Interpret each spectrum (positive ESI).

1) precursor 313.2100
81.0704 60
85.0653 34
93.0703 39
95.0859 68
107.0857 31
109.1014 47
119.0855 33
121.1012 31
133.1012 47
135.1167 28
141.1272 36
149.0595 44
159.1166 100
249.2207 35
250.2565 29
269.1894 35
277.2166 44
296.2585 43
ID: Low-mass fragments fit 109.1014 C8H13+, 107.0857 C8H11+, 95.0859 C7H11+, 93.0703 C7H9+, 85.0653 C5H9O+, 81.0704 C6H9+. Elutes at 5.0 min.

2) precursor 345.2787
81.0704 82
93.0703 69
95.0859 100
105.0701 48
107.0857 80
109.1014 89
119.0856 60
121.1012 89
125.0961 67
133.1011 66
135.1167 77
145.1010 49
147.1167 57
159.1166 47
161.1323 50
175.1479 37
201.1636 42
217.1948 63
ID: Tentatively the lipid FA 22:4;O methyl ester (C23H38O3, [M+H-H2O]+). Elutes at 5.0 min.
Assigned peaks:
m/z 217.1948 C16H25+ loss of C7H12O2
m/z 201.1636 C15H21+ loss of C8H16O2
m/z 175.1479 C13H19+ loss of C10H18O2
m/z 161.1323 C12H17+ loss of C11H20O2
m/z 125.0961 C8H13O+
m/z 119.0856 C9H11+
m/z 109.1014 C8H13+
m/z 107.0857 C8H11+
m/z 105.0701 C8H9+
m/z 95.0859 C7H11+
m/z 93.0703 C7H9+
m/z 81.0704 C6H9+

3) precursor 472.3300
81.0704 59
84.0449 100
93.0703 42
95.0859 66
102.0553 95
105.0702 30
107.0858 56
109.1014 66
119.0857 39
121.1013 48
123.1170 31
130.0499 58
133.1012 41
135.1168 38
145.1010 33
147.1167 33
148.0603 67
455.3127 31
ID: Low-mass fragments fit 130.0499 C5H8NO3+, 123.1170 C9H15+, 119.0857 C9H11+, 109.1014 C8H13+, 107.0858 C8H11+, 105.0702 C8H9+, 102.0553 C4H8NO2+, 95.0859 C7H11+, 93.0703 C7H9+, 84.0449 C4H6NO+, 81.0704 C6H9+. Elutes at 5.0 min.

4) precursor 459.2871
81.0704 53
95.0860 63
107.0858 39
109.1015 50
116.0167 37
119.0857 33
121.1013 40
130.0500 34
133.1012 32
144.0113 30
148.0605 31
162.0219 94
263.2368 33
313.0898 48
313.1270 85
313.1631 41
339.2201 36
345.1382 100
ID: Low-mass fragments fit 130.0500 C5H8NO3+, 119.0857 C9H11+, 109.1015 C8H13+, 107.0858 C8H11+, 95.0860 C7H11+, 81.0704 C6H9+. Elutes at 5.0 min.

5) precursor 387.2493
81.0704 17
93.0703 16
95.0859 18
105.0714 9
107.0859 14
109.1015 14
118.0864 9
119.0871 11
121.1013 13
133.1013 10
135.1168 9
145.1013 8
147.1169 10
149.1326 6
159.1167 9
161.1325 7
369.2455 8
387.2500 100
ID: Low-mass fragments fit 161.1325 C12H17+, 149.1326 C11H17+, 118.0864 C5H12NO2+, 109.1015 C8H13+, 107.0859 C8H11+, 95.0859 C7H11+, 93.0703 C7H9+, 81.0704 C6H9+. Ranked ion formulas (unconfirmed): C19H35N2O6+ (78% of fragment height). Elutes at 5.0 min.

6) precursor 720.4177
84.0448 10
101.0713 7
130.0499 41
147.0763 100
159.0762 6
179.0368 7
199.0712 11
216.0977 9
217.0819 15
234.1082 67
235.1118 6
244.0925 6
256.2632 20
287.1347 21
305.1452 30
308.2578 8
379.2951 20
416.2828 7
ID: Low-mass fragments fit 159.0762 C6H11N2O3+, 147.0763 C5H11N2O3+, 130.0499 C5H8NO3+, 101.0713 C4H9N2O+, 84.0448 C4H6NO+. Elutes at 5.0 min.

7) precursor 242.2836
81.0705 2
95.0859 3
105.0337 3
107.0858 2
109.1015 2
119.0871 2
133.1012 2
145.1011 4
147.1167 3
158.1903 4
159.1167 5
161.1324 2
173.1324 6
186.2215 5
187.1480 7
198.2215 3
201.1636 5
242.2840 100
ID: Ion formula probably C16H36N+. Elutes at 5.0 min.

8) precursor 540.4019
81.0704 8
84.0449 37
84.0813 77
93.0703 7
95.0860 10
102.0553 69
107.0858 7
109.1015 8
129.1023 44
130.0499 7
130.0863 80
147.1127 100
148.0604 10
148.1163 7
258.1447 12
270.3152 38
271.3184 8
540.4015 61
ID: Ion formula probably C29H54N3O6+. Elutes at 5.0 min.
Assigned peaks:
m/z 540.4015 C29H54N3O6+ (precursor)
m/z 270.3152 C18H40N+
m/z 258.1447 C11H20N3O4+
m/z 148.0604 C5H10NO4+
m/z 130.0863 C6H12NO2+
m/z 130.0499 C5H8NO3+
m/z 129.1023 C6H13N2O+
m/z 109.1015 C8H13+
m/z 107.0858 C8H11+
m/z 102.0553 C4H8NO2+
m/z 95.0860 C7H11+
m/z 93.0703 C7H9+
m/z 84.0813 C5H10N+
m/z 84.0449 C4H6NO+
m/z 81.0704 C6H9+

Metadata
Organism listed for the study: Homo sapiens
MS platform: Q Exactive
Preparation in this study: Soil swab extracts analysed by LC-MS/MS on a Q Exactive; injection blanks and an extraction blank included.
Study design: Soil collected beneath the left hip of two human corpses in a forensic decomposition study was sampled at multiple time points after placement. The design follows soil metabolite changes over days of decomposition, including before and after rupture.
Time: 10 days since placement
Health: post rupture
Treatment: corpse decomposition
Material: soil beneath corpse left hip
Setting: pine forest
Study: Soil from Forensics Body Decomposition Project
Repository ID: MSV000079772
